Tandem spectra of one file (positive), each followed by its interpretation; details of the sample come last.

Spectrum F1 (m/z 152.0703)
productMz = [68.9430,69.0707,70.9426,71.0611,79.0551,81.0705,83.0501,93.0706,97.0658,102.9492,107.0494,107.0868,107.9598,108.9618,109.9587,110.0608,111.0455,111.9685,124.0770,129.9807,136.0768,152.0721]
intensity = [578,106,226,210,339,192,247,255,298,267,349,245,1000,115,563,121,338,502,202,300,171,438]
The ion is C8H10NO2+. Much of the strong signal is not assigned to this ion. Elutes at 0.2 min.

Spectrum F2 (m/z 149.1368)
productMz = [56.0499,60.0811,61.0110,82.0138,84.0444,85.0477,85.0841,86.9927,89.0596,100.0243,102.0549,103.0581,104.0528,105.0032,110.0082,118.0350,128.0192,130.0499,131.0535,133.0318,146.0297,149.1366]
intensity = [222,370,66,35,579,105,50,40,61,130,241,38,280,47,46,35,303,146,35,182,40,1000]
Formula: undetermined. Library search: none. Elutes at 0.3 min.

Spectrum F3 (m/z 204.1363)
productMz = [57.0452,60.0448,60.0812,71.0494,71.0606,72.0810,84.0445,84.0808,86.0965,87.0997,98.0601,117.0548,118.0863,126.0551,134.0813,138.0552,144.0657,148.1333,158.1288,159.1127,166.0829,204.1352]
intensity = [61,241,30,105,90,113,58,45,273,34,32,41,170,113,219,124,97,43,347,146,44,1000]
Likely formula C8H17N3O3 ([M+H]+, ion C8H18N3O3+). Elutes at 0.5 min.
Peaks: m/z 204.1352 C8H18N3O3+ (precursor); m/z 159.1127 C7H15N2O2+ (loss of CH3NO); m/z 158.1288 C7H16N3O+ (loss of CH2O2); m/z 148.1333 C7H18NO2+ (loss of CN2O); m/z 144.0657 C6H10NO3+ (loss of C2H8N2); m/z 134.0813 C5H12NO3+ (loss of C3H6N2); m/z 126.0551 C6H8NO2+ (loss of C2H10N2O); m/z 118.0863 C5H12NO2+ (loss of C3H6N2O); m/z 117.0548 C5H9O3+ (loss of C3H9N3); m/z 98.0601 C5H8NO+; m/z 86.0965 C5H12N+; m/z 84.0808 C5H10N+; m/z 84.0445 C4H6NO+; m/z 72.0810 C4H10N+; m/z 71.0606 C3H7N2+; m/z 71.0494 C4H7O+; m/z 60.0812 C3H10N+; m/z 60.0448 C2H6NO+; m/z 57.0452 C2H5N2+

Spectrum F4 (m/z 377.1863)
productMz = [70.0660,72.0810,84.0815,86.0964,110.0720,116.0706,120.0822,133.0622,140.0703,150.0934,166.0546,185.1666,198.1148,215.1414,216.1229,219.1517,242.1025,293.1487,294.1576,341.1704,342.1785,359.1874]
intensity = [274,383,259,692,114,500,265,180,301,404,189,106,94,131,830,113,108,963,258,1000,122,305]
Low-mass fragments fit 116.0706 C5H10NO2+, 86.0964 C5H12N+, 84.0815 C5H10N+, 72.0810 C4H10N+, 70.0660 C4H8N+. Possible markers: 86.0964 (leucine or isoleucine immonium), 84.0815 (lysine or pipecolate immonium), 70.0660 (proline immonium). Formula: undetermined. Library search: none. Elutes at 0.7 min.

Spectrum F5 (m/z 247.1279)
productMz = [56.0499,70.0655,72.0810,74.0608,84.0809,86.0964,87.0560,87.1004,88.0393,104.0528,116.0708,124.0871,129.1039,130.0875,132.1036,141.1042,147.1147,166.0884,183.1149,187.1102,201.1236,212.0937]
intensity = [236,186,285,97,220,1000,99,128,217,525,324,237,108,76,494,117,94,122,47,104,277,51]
Tentatively Asp-Ile, CCC(C)C(NC(=O)C(N)CC(=O)O)C(=O)O or a related isomer (C10H18N2O5, [M+H]+). Elutes at 0.8 min.
Peaks: m/z 201.1236 C9H17N2O3+ (loss of CH2O2); m/z 116.0708 C5H10NO2+; m/z 88.0393 C3H6NO2+; m/z 87.0560 C3H7N2O+; m/z 86.0964 C5H12N+; m/z 84.0809 C5H10N+; m/z 74.0608 C3H8NO+; m/z 72.0810 C4H10N+; m/z 70.0655 C4H8N+; m/z 56.0499 C3H6N+
Ranked candidates for C10H18N2O5 [M+H]+: Asp-Ile, CCC(C)C(NC(=O)C(N)CC(=O)O)C(=O)O, p=60%; aspartylleucine, CC(C)CC(NC(=O)C(N)CC(=O)O)C(=O)O, p=11%; other, p=29%

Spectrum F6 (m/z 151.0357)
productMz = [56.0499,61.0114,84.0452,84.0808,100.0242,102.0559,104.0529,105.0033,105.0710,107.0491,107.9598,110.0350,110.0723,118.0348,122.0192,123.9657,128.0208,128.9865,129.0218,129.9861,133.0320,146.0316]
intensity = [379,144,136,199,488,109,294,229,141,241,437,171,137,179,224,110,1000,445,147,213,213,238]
Reads as magnesium adduct ion (MgC5H7N2O2+). This scan alone may not settle the call. Elutes at 0.8 min.

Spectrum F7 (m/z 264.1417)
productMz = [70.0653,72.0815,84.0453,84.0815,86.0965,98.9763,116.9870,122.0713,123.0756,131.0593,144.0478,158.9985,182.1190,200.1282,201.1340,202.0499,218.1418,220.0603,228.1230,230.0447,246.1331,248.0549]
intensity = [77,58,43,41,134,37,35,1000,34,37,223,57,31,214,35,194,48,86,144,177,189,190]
Low-mass fragments fit 86.0965 C5H12N+, 72.0815 C4H10N+, 70.0653 C4H8N+. Formula: undetermined. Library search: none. Elutes at 0.8 min.

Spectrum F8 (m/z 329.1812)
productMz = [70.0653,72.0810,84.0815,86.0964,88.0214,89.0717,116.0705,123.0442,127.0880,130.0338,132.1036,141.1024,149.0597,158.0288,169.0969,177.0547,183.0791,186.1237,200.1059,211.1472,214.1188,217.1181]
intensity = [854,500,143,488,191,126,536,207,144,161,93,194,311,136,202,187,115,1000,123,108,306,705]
Tentatively Asn-Val-Pro, CC(C)C(NC(=O)C(N)CC(N)=O)C(=O)N1CCCC1C(=O)O or a related isomer (C14H24N4O5, [M+H]+). Elutes at 1.0 min.
Peaks: m/z 217.1181 C9H17N2O4+; m/z 214.1188 C9H16N3O3+; m/z 186.1237 C8H16N3O2+; m/z 183.0791 C11H9N3+•; m/z 177.0547 C10H9O3+; m/z 169.0969 C8H13N2O2+; m/z 149.0597 C9H9O2+; m/z 141.1024 C7H13N2O+; m/z 123.0442 C7H7O2+; m/z 116.0705 C5H10NO2+; m/z 89.0717 C3H9N2O+; m/z 86.0964 C5H12N+; m/z 84.0815 C5H10N+; m/z 72.0810 C4H10N+; m/z 70.0653 C4H8N+
Ranked candidates for C14H24N4O5 [M+H]+: Asn-Val-Pro, CC(C)C(NC(=O)C(N)CC(N)=O)C(=O)N1CCCC1C(=O)O, p=64%; other, p=36%

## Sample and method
Species: Mus musculus
Acquired on: Q-Exactive
Preparation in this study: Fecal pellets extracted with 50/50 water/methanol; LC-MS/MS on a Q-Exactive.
Run details: setting: In chamber; time: collection 9; material: feces; treatment: intermittent hypoxia (IHH); dose: 8 weeks; genotype: LDLR knockout; latitude and longitude as deposited: 32.84 N, 117.26 W; extract: 50/50 water/methanol; cage: 2; medium: high-fat diet
Title: Mouse Fecal Metabolites
